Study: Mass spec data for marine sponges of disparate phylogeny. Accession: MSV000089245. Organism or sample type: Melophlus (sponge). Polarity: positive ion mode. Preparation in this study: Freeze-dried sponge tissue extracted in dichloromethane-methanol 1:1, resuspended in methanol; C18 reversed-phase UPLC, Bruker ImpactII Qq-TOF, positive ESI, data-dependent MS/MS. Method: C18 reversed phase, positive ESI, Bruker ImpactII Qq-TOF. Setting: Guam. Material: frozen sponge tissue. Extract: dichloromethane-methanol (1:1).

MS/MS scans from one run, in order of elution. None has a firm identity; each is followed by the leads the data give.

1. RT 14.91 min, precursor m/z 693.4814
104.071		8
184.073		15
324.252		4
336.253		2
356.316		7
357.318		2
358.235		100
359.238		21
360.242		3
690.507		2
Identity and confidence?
Tentative composition C40H66N2NaO6+. Another ion of the same compound would help confirm this.
Annotated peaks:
  356.316 = C21H42NO3+
  184.073 = C10H11NNaO+
  104.071 = C4H10NO2+

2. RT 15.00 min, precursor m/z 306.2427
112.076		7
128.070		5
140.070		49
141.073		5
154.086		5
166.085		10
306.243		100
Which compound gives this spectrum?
Tentative composition C19H32NO2+.
Annotated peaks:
  306.243 = precursor
  166.085 = C9H12NO2+
  154.086 = C8H12NO2+
  140.070 = C7H10NO2+
  128.070 = C6H10NO2+
  112.076 = C6H10NO+

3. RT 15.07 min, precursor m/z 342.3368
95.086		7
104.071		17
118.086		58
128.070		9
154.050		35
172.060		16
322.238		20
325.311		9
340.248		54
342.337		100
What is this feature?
C21H44NO2+; most likely C21H43NO2 as [M+H]+. No structure assigned.

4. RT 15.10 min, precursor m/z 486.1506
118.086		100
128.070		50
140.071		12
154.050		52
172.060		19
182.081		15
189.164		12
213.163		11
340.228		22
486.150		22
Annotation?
Fragments with one fitting formula: 118.086 C5H12NO2+.

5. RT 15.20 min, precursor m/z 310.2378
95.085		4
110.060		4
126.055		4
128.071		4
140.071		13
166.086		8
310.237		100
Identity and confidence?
Tentatively CCCCCCCCCCCC(=O)c1c(O)c(C)n(C)c1O or a related isomer (C18H31NO3, [M+H]+).
Possible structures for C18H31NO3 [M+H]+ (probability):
  CCCCCCCCCCCC(=O)c1c(O)c(C)n(C)c1O: 0.43
  2-dodecanimidoyl-3,4-dihydroxycyclohex-2-en-1-one, CCCCCCCCCCCC(=N)C1=C(O)C(O)CCC1=O: 0.03
  none of these: 0.54
Annotated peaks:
  310.237 = precursor
  166.086 = C9H12NO2+
  140.071 = C7H10NO2+
  128.071 = C6H10NO2+
  110.060 = C6H8NO+
  95.085 = C7H11+

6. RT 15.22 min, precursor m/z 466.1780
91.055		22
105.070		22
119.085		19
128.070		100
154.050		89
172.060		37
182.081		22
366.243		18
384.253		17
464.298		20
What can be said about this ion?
Fragments with one fitting formula: 119.085 C9H11+, 105.070 C8H9+, 91.055 C7H7+. Often a marker: 91.055 (benzyl or tropylium); isomers are possible.

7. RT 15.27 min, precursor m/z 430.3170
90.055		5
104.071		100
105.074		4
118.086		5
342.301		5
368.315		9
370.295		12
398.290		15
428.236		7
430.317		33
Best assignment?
Tentative composition C23H44NO6+.
Annotated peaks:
  430.317 = precursor
  398.290 = C22H40NO5+ (loss of CH4O)
  370.295 = C21H40NO4+ (loss of C2H4O2)
  368.315 = C22H42NO3+ (loss of CH2O3)
  342.301 = C20H40NO3+ (loss of C3H4O3)
  118.086 = C5H12NO2+
  104.071 = C4H10NO2+
  90.055 = C3H8NO2+

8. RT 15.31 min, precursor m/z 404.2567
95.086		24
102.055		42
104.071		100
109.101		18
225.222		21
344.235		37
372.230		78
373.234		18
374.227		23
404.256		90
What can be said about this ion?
Losses from the precursor: CH4O to 372.230, C2H4O2 to 344.235. Fragments with one fitting formula: 109.101 C8H13+, 104.071 C4H10NO2+, 102.055 C4H8NO2+, 95.086 C7H11+.

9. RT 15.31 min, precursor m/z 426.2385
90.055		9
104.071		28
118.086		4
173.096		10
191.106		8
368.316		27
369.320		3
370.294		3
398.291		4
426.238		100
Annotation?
Fragments with one fitting formula: 118.086 C5H12NO2+, 104.071 C4H10NO2+, 90.055 C3H8NO2+.

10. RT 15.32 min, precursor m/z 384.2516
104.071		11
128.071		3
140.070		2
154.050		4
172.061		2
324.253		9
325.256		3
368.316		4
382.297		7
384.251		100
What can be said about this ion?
C22H35NNaO3+; most likely C22H35NO3 as [M+Na]+. No structure assigned. Another ion of the same compound would help confirm this.
Annotated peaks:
  384.251 = precursor
  154.050 = C7H8NO3+
  128.071 = C6H10NO2+
  104.071 = C4H10NO2+

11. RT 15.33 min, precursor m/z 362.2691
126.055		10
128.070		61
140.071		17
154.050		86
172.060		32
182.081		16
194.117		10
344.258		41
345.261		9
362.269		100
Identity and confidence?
C22H36NO3+; most likely C22H35NO3 as [M+H]+. No structure assigned.
Annotated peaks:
  362.269 = precursor
  344.258 = C22H34NO2+ (loss of H2O)
  194.117 = C11H16NO2+
  182.081 = C9H12NO3+
  154.050 = C7H8NO3+
  140.071 = C7H10NO2+
  128.070 = C6H10NO2+

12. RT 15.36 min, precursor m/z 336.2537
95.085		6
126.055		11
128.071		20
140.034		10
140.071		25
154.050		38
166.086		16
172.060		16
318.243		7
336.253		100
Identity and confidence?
C20H34NO3+; most likely C20H33NO3 as [M+H]+. No structure assigned.
Annotated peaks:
  336.253 = precursor
  318.243 = C20H32NO2+ (loss of H2O)
  166.086 = C9H12NO2+
  154.050 = C7H8NO3+
  140.071 = C7H10NO2+
  140.034 = C6H6NO3+
  128.071 = C6H10NO2+
  95.085 = C7H11+

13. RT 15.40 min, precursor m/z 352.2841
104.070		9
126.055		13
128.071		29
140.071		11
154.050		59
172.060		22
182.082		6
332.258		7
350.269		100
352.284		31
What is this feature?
C21H38NO3+; most likely C21H37NO3 as [M+H]+. No structure assigned.

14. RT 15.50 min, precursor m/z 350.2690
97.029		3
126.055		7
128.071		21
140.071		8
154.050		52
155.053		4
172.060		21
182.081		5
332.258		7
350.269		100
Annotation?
C21H36NO3+; most likely C21H35NO3 as [M+H]+. No structure assigned.
Annotated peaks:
  350.269 = precursor
  332.258 = C21H34NO2+ (loss of H2O)
  182.081 = C9H12NO3+
  154.050 = C7H8NO3+
  140.071 = C7H10NO2+
  128.071 = C6H10NO2+
  97.029 = C5H5O2+

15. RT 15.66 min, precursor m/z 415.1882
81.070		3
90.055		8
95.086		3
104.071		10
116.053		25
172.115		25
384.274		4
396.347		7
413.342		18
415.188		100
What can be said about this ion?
C18H36N2NaOS3+; most likely C18H36N2OS3 as [M+Na]+. No structure assigned. Another ion of the same compound would help confirm this.
Annotated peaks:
  415.188 = precursor
  172.115 = C9H18NS+
  116.053 = C5H10NS+
  95.086 = C7H11+
  81.070 = C6H9+
